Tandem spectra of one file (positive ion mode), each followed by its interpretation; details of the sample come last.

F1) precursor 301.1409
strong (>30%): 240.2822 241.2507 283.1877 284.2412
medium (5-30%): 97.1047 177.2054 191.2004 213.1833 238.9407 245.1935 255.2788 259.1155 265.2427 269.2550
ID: Ion formula C16H22NaO4+; adduct and structure open. Another ion of the same compound would help confirm this. Much of the strong signal is not assigned to this ion. tR 16.2 min.

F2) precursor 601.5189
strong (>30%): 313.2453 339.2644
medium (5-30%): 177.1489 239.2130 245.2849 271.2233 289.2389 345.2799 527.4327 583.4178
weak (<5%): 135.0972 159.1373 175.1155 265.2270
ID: Ion formula probably C39H69O4+. A better scan would help confirm this. Much of the strong signal is not assigned to this ion. tR 16.2 min.

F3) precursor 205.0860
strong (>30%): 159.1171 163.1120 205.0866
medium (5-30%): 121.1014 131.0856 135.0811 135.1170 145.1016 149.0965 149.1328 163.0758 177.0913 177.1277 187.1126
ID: Ion formula probably C12H13O3+. A better scan would help confirm this. tR 16.2 min.

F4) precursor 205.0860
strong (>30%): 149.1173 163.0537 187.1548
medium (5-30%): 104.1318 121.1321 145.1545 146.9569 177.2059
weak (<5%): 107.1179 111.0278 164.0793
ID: Ion formula probably C12H13O3+. A better scan would help confirm this. Much of the strong signal is not assigned to this ion. tR 16.3 min.

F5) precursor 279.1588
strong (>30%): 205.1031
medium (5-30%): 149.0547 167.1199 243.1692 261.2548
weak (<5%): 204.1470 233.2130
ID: Ion formula probably C16H23O4+. A better scan would help confirm this. tR 16.3 min.

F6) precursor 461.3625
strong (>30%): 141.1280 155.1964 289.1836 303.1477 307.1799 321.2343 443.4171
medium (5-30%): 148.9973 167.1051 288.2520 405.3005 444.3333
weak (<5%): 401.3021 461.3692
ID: Ion formula C29H49O4+; adduct and structure open. A better scan would help confirm this. Much of the strong signal is not assigned to this ion. tR 16.3 min.

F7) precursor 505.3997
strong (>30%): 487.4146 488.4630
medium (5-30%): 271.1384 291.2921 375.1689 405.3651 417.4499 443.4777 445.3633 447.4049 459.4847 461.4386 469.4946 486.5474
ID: Ion formula probably C30H53N2O4+. A better scan would help confirm this. Much of the strong signal is not assigned to this ion. tR 16.4 min.

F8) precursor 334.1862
strong (>30%): 95.0857 [C7H11+] 97.0645 [C6H9O+] 99.0439 [C5H7O2+] 101.0596 [C5H9O2+] 113.0597 [C6H9O2+] 115.0754 [C6H11O2+] 119.0855 [C9H11+] 123.0811 [C8H11O+] 131.0706 [C6H11O3+] 169.0859 [C9H13O3+] 274.1802 316.1926 316.2231
medium (5-30%): 112.8397
ID: Ion formula probably C15H28NO7+. The call may need more than this one scan. tR 16.4 min.

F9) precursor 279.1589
strong (>30%): 149.0236 [C8H5O3+] 279.1573 [C16H23O4+ precursor]
medium (5-30%): 137.0958 [C9H13O+] 139.1119 [C9H15O+] 151.1130
weak (<5%): 121.1011 191.1036 219.0967 243.2108 261.2222
ID: Likely formula C16H22O4 ([M+H]+, ion C16H23O4+). Class: Benzene and substituted derivatives. tR 16.5 min.
Chance of each structure for C16H22O4 [M+H]+: Dibutyl phthalate, CCCCOC(=O)c1ccccc1C(=O)OCCCC (0.14); Diisobutyl phthalate, CC(C)COC(=O)c1ccccc1C(=O)OCC(C)C (0.06); Octyl hydrogen phthalate, CCCCCCCCOC(=O)c1ccccc1C(=O)O (0.05); other (0.75)

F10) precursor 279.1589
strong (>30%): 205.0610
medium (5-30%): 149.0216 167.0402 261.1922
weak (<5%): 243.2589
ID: Ion formula probably C16H23O4+. A better scan would help confirm this. Much of the strong signal is not assigned to this ion. tR 16.5 min.

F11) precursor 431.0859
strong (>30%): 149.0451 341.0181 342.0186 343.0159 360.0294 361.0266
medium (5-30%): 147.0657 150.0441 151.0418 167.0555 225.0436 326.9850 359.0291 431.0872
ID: Reads as metal adduct ion. tR 16.6 min.

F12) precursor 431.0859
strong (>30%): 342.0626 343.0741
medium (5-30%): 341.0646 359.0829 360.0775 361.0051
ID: Tentative formulas, best first: C20H21ClNaO7+ (74% of fragment height). tR 16.6 min.

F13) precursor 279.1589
strong (>30%): 149.0236 [C8H5O3+]
medium (5-30%): 123.0803 [C8H11O+] 137.0959 [C9H13O+] 261.2237 279.1573 [C16H23O4+ precursor]
weak (<5%): 109.1004 121.1012 191.1045 261.1429
ID: Likely formula C16H22O4 ([M+H]+, ion C16H23O4+). tR 16.6 min.
Chance of each structure for C16H22O4 [M+H]+: Dibutyl phthalate, CCCCOC(=O)c1ccccc1C(=O)OCCCC (0.30); Diisobutyl phthalate, CC(C)COC(=O)c1ccccc1C(=O)OCC(C)C (0.07); MEHP, CCCCC(CC)COC(=O)c1ccccc1C(=O)O (0.05); other (0.58)

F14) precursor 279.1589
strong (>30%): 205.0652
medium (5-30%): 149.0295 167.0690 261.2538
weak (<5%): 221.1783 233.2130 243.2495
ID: Ion formula probably C16H23O4+. Much of the strong signal is not assigned to this ion. tR 16.6 min.

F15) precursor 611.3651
strong (>30%): 499.2404 [C32H36O3P+]
medium (5-30%): 443.1781 [C28H28O3P+] 555.3037 [C36H44O3P+ loss of C4H8]
ID: Ion formula probably C40H52O3P+. tR 16.7 min.
Chance of each structure for C40H51O3P [M+H]+: CC(C)(C)c1ccc(OP(Oc2ccc(-c3ccccc3)cc2)Oc2ccc(C(C)(C)C)cc2C(C)(C)C)c(C(C)(C)C)c1 (in silico) (0.10); other (0.90)

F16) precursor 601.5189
strong (>30%): 313.2746 [C19H37O3+] 601.5203 [C39H69O4+ precursor]
medium (5-30%): 93.0698 [C7H9+] 95.0855 [C7H11+] 97.1011 [C7H13+] 107.0856 [C8H11+] 109.1013 [C8H13+] 121.1014 [C9H13+] 123.1170 [C9H15+] 135.1172 [C10H15+] 205.1956 [C15H25+] 239.2374 [C16H31O+] 271.2426 [C20H31+] 367.2851 [C22H39O4+]
ID: Ion formula probably C39H69O4+. tR 16.7 min.

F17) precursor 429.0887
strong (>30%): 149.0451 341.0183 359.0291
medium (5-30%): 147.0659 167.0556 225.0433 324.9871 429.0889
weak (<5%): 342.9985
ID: Reads as siloxane background ion. tR 16.7 min.

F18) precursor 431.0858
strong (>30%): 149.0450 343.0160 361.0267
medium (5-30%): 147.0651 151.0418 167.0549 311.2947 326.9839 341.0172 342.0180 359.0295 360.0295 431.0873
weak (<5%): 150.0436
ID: Reads as metal adduct ion. tR 16.8 min.

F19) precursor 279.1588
strong (>30%): 149.0236 [C8H5O3+] 279.1575 [C16H23O4+ precursor]
medium (5-30%): 137.0967 [C9H13O+] 139.1120 [C9H15O+] 261.1513 261.2212
weak (<5%): 109.1013 [C8H13+] 121.1011 123.0799 160.9988 191.1057 191.1446 238.7260 261.1121
ID: [M+H]+ of C16H22O4; a weak lead is Dibutyl phthalate, CCCCOC(=O)c1ccccc1C(=O)OCCCC or something close to it. Class: Benzene and substituted derivatives. A better scan would help confirm this. tR 16.8 min.
Chance of each structure for C16H22O4 [M+H]+: Dibutyl phthalate, CCCCOC(=O)c1ccccc1C(=O)OCCCC (0.20); Butyl isobutyl phthalate, CCCCOC(=O)c1ccccc1C(=O)OCC(C)C (0.11); Diisobutyl phthalate, CC(C)COC(=O)c1ccccc1C(=O)OCC(C)C (0.05); Octyl hydrogen phthalate, CCCCCCCCOC(=O)c1ccccc1C(=O)O (0.05); other (0.59)

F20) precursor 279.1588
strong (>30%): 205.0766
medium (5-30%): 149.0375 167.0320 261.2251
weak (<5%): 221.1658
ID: Ion formula C16H23O4+; adduct and structure open. A better scan would help confirm this. Much of the strong signal is not assigned to this ion. tR 16.8 min.

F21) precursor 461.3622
strong (>30%): 149.0235 [C8H5O3+]
medium (5-30%): 461.3611 [C29H49O4+ precursor]
ID: Likely formula C29H48O4 ([M+H]+, ion C29H49O4+). A better scan would help confirm this. tR 16.9 min.
Chance of each structure for C29H48O4 [M+H]+: 1-O-decyl 2-O-undecyl benzene-1,2-dicarboxylate, CCCCCCCCCCCOC(=O)c1ccccc1C(=O)OCCCCCCCCCC (0.21); 2-henicosoxycarbonylbenzoic acid, CCCCCCCCCCCCCCCCCCCCCOC(=O)c1ccccc1C(=O)O (0.10); other (0.69)

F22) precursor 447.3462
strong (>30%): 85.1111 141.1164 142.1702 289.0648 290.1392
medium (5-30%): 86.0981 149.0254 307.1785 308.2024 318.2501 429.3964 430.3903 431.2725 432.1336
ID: Ion formula probably C28H47O4+. A better scan would help confirm this. Much of the strong signal is not assigned to this ion. tR 16.9 min.

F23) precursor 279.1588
strong (>30%): 149.0235 [C8H5O3+] 279.1577 [C16H23O4+ precursor]
medium (5-30%): 137.0965 [C9H13O+] 139.1120 [C9H15O+] 261.2220
weak (<5%): 123.0801 123.1159 233.1178 261.1490
ID: [M+H]+ of C16H22O4; a weak lead is Dibutyl phthalate, CCCCOC(=O)c1ccccc1C(=O)OCCCC or something close to it. Class: Benzene and substituted derivatives. tR 17.2 min.
Chance of each structure for C16H22O4 [M+H]+: Dibutyl phthalate, CCCCOC(=O)c1ccccc1C(=O)OCCCC (0.50); Diisobutyl phthalate, CC(C)COC(=O)c1ccccc1C(=O)OCC(C)C (0.07); MEHP, CCCCC(CC)COC(=O)c1ccccc1C(=O)O (0.05); other (0.38)

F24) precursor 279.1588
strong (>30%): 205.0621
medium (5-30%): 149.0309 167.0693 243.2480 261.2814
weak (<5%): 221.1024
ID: Ion formula C16H23O4+; adduct and structure open. A better scan would help confirm this. Much of the strong signal is not assigned to this ion. tR 17.2 min.

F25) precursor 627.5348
strong (>30%): 95.0854 [C7H11+] 341.3055 [C21H41O3+] 627.5350 [C41H71O4+ precursor]
medium (5-30%): 91.0541 [C7H7+] 93.0697 [C7H9+] 97.1011 [C7H13+] 107.0855 [C8H11+] 109.1012 [C8H13+] 119.0857 [C9H11+] 121.1013 [C9H13+] 123.1169 [C9H15+] 133.1013 [C10H13+] 135.1171 [C10H15+] 339.2896 [C21H39O3+]
ID: Ion formula probably C41H71O4+. tR 17.2 min.

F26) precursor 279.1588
strong (>30%): 149.0236 [C8H5O3+]
medium (5-30%): 109.1012 [C8H13+] 137.0967 [C9H13O+] 151.1119 [C10H15O+] 279.1559
weak (<5%): 95.0852 97.0651 121.1008 [C9H13+] 123.0805 123.1159 233.1166 261.1490 [C16H21O3+ loss of H2O] 261.1848 261.2235
ID: Likely formula C16H22O4 ([M+H]+, ion C16H23O4+). tR 17.3 min.
Chance of each structure for C16H22O4 [M+H]+: Dibutyl phthalate, CCCCOC(=O)c1ccccc1C(=O)OCCCC (0.30); Diisobutyl phthalate, CC(C)COC(=O)c1ccccc1C(=O)OCC(C)C (0.07); MEHP, CCCCC(CC)COC(=O)c1ccccc1C(=O)O (0.05); other (0.58)

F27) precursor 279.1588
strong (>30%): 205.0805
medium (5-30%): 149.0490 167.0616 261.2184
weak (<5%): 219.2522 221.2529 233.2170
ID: Ion formula C16H23O4+; adduct and structure open. A better scan would help confirm this. Much of the strong signal is not assigned to this ion. tR 17.3 min.

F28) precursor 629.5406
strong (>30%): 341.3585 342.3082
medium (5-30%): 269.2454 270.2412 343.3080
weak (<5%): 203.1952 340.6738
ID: Ion formula probably C41H71O4+. What was isolated is the M+2 isotope of that ion. tR 17.3 min.

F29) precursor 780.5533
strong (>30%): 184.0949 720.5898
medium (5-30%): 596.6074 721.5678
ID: Ion formula probably C44H79NO8P+. tR 17.5 min.

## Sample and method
Organism or sample type: Homo sapiens
Acquired on: LTQ Orbitrap Velos
Time: 0 h
Method: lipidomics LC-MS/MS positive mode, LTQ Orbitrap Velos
Material: hepatocarcinoma cell line cells
Treatment: Ebola virus infection
Extract: chloroform/methanol lipid phase (MPLEx)
Dataset: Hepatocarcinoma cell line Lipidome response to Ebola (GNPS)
Keywords: omics, lipidomics, Ebola
